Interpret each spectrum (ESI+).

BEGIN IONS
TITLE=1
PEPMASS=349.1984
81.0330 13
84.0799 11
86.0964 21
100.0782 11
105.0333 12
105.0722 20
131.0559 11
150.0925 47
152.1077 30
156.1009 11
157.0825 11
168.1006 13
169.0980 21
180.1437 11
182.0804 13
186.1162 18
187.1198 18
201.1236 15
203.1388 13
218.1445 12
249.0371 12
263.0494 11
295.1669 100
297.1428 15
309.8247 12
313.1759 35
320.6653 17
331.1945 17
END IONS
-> Precursor loses 2 H2O to 313.1759, 3 H2O to 295.1669, C6H10O4 to 203.1388. By mass alone: 152.1077 C9H14NO+, 86.0964 C5H12N+. Possible markers: 86.0964 (leucine or isoleucine immonium). Formula candidates: C15H29N2O7+ 0.33. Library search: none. tR 122 s.

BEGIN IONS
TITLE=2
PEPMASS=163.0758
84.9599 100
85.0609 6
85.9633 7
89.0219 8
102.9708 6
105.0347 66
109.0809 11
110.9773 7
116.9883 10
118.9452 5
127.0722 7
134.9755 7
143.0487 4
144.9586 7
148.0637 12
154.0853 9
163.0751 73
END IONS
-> The ion is C10H11O2+. This scan alone may not settle the call. tR 124 s.

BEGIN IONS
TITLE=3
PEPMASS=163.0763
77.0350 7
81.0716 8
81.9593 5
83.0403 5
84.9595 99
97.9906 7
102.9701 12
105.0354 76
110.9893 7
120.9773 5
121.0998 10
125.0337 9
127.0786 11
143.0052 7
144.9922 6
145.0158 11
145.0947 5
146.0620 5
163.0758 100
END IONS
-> The ion is C10H11O2+. This scan alone may not settle the call. Much of the strong signal is not assigned to this ion. tR 121 s.

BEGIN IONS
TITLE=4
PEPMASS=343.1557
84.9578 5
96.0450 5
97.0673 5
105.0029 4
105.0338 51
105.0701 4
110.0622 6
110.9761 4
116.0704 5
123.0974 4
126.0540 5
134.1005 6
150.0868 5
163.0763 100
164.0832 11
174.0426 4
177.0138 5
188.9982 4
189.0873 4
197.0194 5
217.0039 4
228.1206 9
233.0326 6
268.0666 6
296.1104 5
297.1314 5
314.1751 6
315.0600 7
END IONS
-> Tentatively Di(propylene glycol) dibenzoate, CC(COCC(C)OC(=O)c1ccccc1)OC(=O)c1ccccc1 or a related isomer (C20H22O5, [M+H]+). tR 121 s.
Possible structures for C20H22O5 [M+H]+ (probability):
- Di(propylene glycol) dibenzoate, CC(COCC(C)OC(=O)c1ccccc1)OC(=O)c1ccccc1 43%
- 2-(2-benzoyloxypropoxy)propyl benzoate, CC(COC(=O)c1ccccc1)OCC(C)OC(=O)c1ccccc1 23%
- 3-(3-benzoyloxypropoxy)propyl benzoate, O=C(OCCCOCCCOC(=O)c1ccccc1)c1ccccc1 6%
- something else 28%
Assigned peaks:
- 164.0832: C10H12O2+•
- 163.0763: C10H11O2+
- 105.0701: C8H9+
- 105.0338: C7H5O+

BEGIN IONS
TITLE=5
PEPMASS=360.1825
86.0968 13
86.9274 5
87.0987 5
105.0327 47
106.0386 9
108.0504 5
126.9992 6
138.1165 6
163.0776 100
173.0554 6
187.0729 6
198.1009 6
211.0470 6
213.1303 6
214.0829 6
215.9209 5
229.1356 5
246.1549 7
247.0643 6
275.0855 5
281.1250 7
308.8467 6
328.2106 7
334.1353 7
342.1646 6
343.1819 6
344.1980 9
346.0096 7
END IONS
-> Best ion formula, uncertain: C20H26NO5+. Much of the strong signal is not assigned to this ion. tR 120 s.

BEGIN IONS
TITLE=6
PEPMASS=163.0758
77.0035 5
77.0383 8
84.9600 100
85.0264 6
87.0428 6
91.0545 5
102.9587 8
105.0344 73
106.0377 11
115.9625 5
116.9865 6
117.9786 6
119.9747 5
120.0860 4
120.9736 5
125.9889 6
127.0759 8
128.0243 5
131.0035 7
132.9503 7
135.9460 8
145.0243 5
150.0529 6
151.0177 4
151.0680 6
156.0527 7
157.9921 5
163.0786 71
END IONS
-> By mass alone: 77.0383 C6H5+. Formula: undetermined. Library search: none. tR 122 s.

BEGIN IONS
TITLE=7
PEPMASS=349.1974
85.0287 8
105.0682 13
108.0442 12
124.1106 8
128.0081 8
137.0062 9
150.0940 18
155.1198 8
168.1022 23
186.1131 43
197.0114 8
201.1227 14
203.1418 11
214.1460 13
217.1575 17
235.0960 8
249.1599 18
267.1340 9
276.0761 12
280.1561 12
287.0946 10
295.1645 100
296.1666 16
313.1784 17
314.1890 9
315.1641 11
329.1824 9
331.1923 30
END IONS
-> Precursor loses 3 H2O to 295.1645. By mass alone: 85.0287 C4H5O2+. Formula: undetermined. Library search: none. tR 123 s.

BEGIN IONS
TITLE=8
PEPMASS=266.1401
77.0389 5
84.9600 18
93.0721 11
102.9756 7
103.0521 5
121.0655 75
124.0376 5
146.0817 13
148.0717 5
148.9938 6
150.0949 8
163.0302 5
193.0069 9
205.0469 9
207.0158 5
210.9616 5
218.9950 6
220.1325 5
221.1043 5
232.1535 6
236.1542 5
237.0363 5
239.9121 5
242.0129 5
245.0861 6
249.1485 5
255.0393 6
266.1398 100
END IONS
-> Best ion formula, uncertain: C14H20NO4+. tR 127 s.
Assigned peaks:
- 266.1398: C14H20NO4+ precursor
- 146.0817: C6H12NO3+
- 121.0655: C8H9O+
- 77.0389: C6H5+

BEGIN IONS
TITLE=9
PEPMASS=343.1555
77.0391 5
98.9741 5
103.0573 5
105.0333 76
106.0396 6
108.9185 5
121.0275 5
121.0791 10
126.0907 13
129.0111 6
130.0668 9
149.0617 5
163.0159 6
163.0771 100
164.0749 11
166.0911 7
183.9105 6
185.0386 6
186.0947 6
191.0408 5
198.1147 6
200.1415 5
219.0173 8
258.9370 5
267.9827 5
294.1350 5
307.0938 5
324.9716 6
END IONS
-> The ion is C20H23O5+. Much of the strong signal is not assigned to this ion. tR 122 s.

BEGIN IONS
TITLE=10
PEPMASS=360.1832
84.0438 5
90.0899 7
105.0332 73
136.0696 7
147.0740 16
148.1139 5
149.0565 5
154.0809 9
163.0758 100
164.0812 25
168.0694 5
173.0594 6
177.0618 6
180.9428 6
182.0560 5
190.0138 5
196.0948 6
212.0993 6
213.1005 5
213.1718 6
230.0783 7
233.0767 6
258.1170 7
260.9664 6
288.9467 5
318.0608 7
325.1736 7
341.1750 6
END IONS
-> Tentatively Di(propylene glycol) dibenzoate, CC(COCC(C)OC(=O)c1ccccc1)OC(=O)c1ccccc1 or a related isomer (C20H22O5, [M+NH4]+). tR 126 s.
Possible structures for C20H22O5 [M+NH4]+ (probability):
- Di(propylene glycol) dibenzoate, CC(COCC(C)OC(=O)c1ccccc1)OC(=O)c1ccccc1 22%
- 3-(2-benzoyloxypropoxy)propyl benzoate, CC(COCCCOC(=O)c1ccccc1)OC(=O)c1ccccc1 4%
- something else 74%
Assigned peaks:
- 173.0594: C11H9O2+
- 163.0758: C10H11O2+
- 105.0332: C7H5O+

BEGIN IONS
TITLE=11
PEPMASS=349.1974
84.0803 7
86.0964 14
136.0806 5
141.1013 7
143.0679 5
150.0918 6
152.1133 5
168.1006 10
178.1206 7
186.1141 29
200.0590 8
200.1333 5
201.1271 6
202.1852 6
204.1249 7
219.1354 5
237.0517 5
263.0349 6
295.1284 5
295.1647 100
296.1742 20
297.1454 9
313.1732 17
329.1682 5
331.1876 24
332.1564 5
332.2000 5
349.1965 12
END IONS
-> Precursor loses H2O to 331.1876, 3 H2O to 295.1647. Formula candidates: C15H29N2O7+ 0.72. Top candidate: [M+H]+ of C15H28N2O7. If C15H29N2O7+: fragments: 331.1876 C15H27N2O6+, 297.1454 C14H21N2O5+, 295.1647 C15H23N2O4+, 219.1354 C9H19N2O4+, 201.1271 C14H17O+, 150.0918 C9H12NO+, 86.0964 C5H12N+, 84.0803 C5H10N+. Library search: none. tR 124 s.

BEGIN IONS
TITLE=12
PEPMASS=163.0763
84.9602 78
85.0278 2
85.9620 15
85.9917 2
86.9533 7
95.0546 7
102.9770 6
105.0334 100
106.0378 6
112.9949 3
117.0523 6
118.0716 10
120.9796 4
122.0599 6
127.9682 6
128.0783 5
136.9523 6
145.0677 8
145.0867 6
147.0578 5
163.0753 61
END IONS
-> The ion is C10H11O2+. May be an in-source fragment. tR 121 s.

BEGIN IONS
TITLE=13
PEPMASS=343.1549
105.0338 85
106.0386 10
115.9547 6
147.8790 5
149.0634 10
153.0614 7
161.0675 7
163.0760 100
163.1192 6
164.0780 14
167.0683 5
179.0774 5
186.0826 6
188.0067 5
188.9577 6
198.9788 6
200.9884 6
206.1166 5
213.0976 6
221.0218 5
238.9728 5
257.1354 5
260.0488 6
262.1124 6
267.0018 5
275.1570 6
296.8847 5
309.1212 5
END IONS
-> [M+H]+ of C20H22O5; probably Di(propylene glycol) dibenzoate, CC(COCC(C)OC(=O)c1ccccc1)OC(=O)c1ccccc1 or a near isomer. tR 122 s.
Possible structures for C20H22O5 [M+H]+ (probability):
- Di(propylene glycol) dibenzoate, CC(COCC(C)OC(=O)c1ccccc1)OC(=O)c1ccccc1 43%
- 2-(2-benzoyloxypropoxy)propyl benzoate, CC(COC(=O)c1ccccc1)OCC(C)OC(=O)c1ccccc1 22%
- 3-(3-benzoyloxypropoxy)propyl benzoate, O=C(OCCCOCCCOC(=O)c1ccccc1)c1ccccc1 8%
- something else 27%
Assigned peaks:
- 163.0760: C10H11O2+
- 105.0338: C7H5O+

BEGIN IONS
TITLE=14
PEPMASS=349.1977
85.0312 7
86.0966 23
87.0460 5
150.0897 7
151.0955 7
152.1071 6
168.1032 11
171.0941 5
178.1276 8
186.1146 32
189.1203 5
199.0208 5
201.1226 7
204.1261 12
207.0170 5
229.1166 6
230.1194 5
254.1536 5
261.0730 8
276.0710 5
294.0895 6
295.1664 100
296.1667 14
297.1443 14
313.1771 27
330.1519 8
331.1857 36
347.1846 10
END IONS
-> Precursor loses H2O to 331.1857, 2 H2O to 313.1771, 3 H2O to 295.1664. By mass alone: 86.0966 C5H12N+. Possible markers: 86.0966 (leucine or isoleucine immonium). Formula: undetermined. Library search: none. tR 126 s.

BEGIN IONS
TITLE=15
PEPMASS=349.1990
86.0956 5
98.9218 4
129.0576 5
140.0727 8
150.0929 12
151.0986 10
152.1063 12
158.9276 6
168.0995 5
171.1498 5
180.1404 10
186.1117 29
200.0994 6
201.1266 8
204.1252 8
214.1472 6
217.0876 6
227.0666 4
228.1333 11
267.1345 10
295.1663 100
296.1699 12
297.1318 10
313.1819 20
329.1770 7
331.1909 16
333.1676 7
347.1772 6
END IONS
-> Best ion formula, uncertain: C18H30NaO5+. This spectrum alone may not be enough to confirm it. tR 125 s.

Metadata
Source: Homo sapiens
MS platform: maXis
Preparation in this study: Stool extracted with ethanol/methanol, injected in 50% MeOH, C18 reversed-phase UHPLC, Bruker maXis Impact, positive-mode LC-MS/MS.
Study design: Fecal metabolomics of infants sampled at two time points, with some infants classed by rotavirus vaccine response. The design allows comparison of time points and of responders versus non-responders.
Recent antibiotic use: <1 month
Extract: ethanol extraction
Material: stool
Dataset: CMI - UVA Fecal Metabolomics 10.11.2018
Repository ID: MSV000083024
